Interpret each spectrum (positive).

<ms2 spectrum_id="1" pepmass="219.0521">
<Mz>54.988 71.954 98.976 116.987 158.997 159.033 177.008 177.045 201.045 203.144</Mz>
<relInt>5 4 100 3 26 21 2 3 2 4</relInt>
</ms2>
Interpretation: Reads as metal adduct ion. Elutes at 12.6 min.

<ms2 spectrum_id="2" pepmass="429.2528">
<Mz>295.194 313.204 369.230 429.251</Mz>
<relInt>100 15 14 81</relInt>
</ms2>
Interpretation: Tentative formulas, best first: C28H33N2O2+, score 0.31. Elutes at 2.8 min.

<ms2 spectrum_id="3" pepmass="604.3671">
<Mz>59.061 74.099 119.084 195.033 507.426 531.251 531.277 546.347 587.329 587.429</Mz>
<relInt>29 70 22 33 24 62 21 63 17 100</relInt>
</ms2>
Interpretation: By mass alone: 59.061 C2H7N2+. Elutes at 2.2 min.

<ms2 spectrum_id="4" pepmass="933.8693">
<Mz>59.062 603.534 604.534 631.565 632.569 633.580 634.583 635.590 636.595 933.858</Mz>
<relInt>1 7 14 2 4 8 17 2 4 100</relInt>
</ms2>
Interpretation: Tentative composition C59H114NO6+. The selected precursor is its M+1 isotope peak. Elutes at 11.0 min.

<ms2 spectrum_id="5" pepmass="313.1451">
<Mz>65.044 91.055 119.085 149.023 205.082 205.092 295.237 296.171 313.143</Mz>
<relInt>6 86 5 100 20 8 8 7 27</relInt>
<label>"" "C7H7+" "C9H11+" "C8H5O3+" "" "" "" "" "C19H21O4+ precursor"</label>
</ms2>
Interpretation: [M+H]+ of C19H20O4; probably Benzyl butyl phthalate, CCCCOC(=O)c1ccccc1C(=O)OCc1ccccc1 or a near isomer. Likely class: Benzene and substituted derivatives. Elutes at 4.3 min.
Structure candidates for C19H20O4 [M+H]+, most likely first: Benzyl butyl phthalate, CCCCOC(=O)c1ccccc1C(=O)OCc1ccccc1, p=0.44 | something else, p=0.56

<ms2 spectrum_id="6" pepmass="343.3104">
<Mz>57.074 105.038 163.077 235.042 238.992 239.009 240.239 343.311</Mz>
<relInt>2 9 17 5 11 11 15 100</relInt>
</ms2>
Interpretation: Tentative composition C23H39N2+. Another ion of the same compound would help confirm this. Elutes at 3.6 min.

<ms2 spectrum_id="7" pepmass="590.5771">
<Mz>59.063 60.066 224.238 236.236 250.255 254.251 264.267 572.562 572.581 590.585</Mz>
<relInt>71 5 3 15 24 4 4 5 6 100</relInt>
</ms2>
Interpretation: Tentative composition C39H76NO2+. Elutes at 8.3 min.

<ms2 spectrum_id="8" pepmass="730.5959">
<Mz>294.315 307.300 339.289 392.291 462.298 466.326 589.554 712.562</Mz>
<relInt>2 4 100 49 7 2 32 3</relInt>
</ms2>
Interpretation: Tentative formulas, best first: C45H80NO6+, score 0.43. Elutes at 7.8 min.

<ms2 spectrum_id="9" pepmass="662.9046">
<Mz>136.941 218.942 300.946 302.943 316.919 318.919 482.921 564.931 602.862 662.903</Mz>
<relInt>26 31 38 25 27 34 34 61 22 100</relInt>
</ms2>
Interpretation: Reads as inorganic or metal-containing ion. Elutes at 0.4 min.

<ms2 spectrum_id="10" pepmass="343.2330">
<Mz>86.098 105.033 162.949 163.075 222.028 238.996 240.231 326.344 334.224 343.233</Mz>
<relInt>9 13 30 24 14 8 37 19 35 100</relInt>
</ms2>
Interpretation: Not annotated. Elutes at 4.4 min.

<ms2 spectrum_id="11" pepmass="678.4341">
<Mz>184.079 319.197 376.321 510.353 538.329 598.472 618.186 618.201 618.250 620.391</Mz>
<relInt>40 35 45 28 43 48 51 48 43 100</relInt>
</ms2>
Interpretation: Losses from the precursor: HPO3 to 598.472. Elutes at 1.9 min.

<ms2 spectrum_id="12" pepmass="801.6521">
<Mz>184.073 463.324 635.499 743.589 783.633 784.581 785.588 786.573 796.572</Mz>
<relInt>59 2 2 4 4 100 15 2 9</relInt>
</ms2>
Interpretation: Tentative composition C45H90N2O7P+. This scan alone may not settle the call. Elutes at 6.5 min.

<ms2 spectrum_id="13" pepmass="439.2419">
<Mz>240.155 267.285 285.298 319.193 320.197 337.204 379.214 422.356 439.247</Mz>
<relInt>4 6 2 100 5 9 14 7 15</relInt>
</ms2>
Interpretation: Tentative formulas, best first: C22H35N2O7+, score 0.14. Elutes at 2.0 min.

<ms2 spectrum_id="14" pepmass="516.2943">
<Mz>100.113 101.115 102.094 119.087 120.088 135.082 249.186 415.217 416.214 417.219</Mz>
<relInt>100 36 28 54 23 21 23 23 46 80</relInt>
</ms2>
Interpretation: By mass alone: 119.087 C9H11+, 100.113 C6H14N+. Elutes at 0.7 min.

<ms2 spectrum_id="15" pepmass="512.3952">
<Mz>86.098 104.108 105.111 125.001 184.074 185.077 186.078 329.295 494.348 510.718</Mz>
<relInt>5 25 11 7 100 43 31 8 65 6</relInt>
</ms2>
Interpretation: By mass alone: 104.108 C5H14NO+, 86.098 C5H12N+. Elutes at 2.1 min.

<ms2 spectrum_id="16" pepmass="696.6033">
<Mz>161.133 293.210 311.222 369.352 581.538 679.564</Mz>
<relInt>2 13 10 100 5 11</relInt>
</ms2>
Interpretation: Tentative formulas, best first: C42H83NO4P+, score 0.21. Elutes at 8.8 min.

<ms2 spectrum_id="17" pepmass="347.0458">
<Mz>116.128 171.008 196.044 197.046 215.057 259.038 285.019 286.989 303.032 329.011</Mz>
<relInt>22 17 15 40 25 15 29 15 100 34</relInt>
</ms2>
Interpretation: Tentative composition C17H13ClKN4+. Another ion of the same compound would help confirm this. Elutes at 0.5 min.

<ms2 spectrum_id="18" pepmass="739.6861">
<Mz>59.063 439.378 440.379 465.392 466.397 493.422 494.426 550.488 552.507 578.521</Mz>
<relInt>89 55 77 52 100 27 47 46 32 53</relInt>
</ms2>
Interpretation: Tentative composition C45H91N2O5+. Another ion of the same compound would help confirm this. Elutes at 9.7 min.

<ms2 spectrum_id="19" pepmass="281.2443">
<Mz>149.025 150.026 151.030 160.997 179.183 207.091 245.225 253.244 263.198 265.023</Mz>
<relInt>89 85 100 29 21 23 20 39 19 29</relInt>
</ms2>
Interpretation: The ion is C18H33O2+. This scan alone may not settle the call. Some main peaks are unassigned, so the spectrum may be mixed. Elutes at 1.1 min.

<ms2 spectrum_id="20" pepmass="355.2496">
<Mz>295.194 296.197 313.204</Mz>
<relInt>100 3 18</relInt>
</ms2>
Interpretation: Losses from the precursor: C3H6 to 313.204. Tentative formulas, best first: C19H36N2O2P+, score 0.24; C20H35O5+, score 0.18. Elutes at 2.3 min.

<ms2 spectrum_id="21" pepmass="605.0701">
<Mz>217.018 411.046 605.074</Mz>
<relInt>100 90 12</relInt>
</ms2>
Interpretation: Tentative formulas, best first: C24H22NaO17+, score 0.08. Elutes at 14.8 min.

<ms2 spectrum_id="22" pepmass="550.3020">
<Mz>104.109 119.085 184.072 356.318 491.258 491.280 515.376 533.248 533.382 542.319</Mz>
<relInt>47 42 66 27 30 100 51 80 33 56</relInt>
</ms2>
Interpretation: By mass alone: 104.109 C5H14NO+. Elutes at 1.4 min.

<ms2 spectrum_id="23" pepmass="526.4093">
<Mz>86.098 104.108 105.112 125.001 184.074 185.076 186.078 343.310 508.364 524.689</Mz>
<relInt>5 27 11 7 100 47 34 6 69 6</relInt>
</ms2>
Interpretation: By mass alone: 104.108 C5H14NO+, 86.098 C5H12N+. Elutes at 2.5 min.

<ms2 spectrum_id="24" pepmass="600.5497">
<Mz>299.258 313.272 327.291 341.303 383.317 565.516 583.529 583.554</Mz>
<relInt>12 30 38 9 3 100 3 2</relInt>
<label>"C18H35O3+" "C19H37O3+" "C20H39O3+" "C21H41O3+" "" "C36H69O4+ (loss of H2O + NH3)" "" ""</label>
</ms2>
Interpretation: Tentative composition C36H74NO5+. Elutes at 8.1 min.

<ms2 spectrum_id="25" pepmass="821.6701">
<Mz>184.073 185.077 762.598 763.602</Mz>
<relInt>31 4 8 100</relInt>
<label>"C5H15NO4P+" "" "C42H85NO8P+ (loss of C3H9N)" "C41H84N2O8P+ (loss of C4H10)"</label>
</ms2>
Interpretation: Tentative composition C45H94N2O8P+. Elutes at 7.4 min.

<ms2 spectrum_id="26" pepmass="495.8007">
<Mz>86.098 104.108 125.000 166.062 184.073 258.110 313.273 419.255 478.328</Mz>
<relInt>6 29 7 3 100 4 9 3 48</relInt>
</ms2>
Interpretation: By mass alone: 104.108 C5H14NO+, 86.098 C5H12N+. Elutes at 1.7 min.

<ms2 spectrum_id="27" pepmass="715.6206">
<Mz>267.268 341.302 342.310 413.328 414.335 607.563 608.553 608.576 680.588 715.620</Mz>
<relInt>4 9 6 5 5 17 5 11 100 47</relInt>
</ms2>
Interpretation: Tentative composition C42H84NO7+. The selected precursor is its M+1 isotope peak. Elutes at 8.9 min.

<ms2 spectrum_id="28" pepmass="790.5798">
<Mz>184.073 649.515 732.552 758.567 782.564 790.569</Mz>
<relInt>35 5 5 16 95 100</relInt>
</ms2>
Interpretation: Tentative composition C46H81NO7P+. This scan alone may not settle the call. Elutes at 6.3 min.

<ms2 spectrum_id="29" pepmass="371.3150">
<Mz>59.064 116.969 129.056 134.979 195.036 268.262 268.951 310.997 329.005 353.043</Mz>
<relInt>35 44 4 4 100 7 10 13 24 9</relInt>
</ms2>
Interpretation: Tentative composition C22H43O4+. The call may need more than this one scan. Elutes at 12.0 min.

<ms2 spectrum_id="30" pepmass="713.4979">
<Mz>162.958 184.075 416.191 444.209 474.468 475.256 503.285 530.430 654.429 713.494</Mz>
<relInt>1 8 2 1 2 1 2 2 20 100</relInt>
<label>"" "" "" "" "C32H60NO+" "C22H45KO6P+" "" "" "C34H66KNO6P+ (loss of C3H9N)" "C37H75KN2O6P+ precursor"</label>
</ms2>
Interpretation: Probably SM 32:1;O2, C37H75N2O6P, as [M+K]+. Another ion of the same compound would help confirm this. Elutes at 5.2 min.

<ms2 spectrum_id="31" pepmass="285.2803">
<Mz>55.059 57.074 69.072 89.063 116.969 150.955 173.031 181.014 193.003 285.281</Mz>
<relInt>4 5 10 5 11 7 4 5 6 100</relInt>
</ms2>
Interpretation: Tentative composition C18H37O2+. This scan alone may not settle the call. Elutes at 3.7 min.

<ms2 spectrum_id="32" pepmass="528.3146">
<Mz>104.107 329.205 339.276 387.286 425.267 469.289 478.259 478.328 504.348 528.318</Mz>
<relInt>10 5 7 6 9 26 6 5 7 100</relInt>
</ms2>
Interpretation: By mass alone: 104.107 C5H14NO+. Elutes at 1.8 min.

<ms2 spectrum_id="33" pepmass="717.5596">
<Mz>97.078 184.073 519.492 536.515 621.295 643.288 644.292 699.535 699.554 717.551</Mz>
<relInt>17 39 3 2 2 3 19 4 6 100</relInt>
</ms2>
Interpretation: Losses from the precursor: H2O to 699.554. By mass alone: 97.078 C5H9N2+. Elutes at 4.8 min.

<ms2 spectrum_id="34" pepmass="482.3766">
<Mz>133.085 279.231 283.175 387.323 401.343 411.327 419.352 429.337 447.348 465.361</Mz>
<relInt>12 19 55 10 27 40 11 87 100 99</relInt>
<label>"" "C18H31O2+" "" "" "C27H45O2+ (loss of CH7NO3)" "C28H43O2+ (loss of H9NO3)" "C27H47O3+ (loss of CH5NO2)" "C28H45O3+ (loss of 2 H2O + NH3)" "C28H47O4+ (loss of H2O + NH3)" "C28H49O5+ (loss of NH3)"</label>
</ms2>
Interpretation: Likely formula C28H48O5 ([M+NH4]+, ion C28H52NO5+). Elutes at 1.0 min.

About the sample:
Source: Homo sapiens
Method: positive mode QTOF
Clinical group: bipolar disorder (type I)
Material: fasted plasma
Project: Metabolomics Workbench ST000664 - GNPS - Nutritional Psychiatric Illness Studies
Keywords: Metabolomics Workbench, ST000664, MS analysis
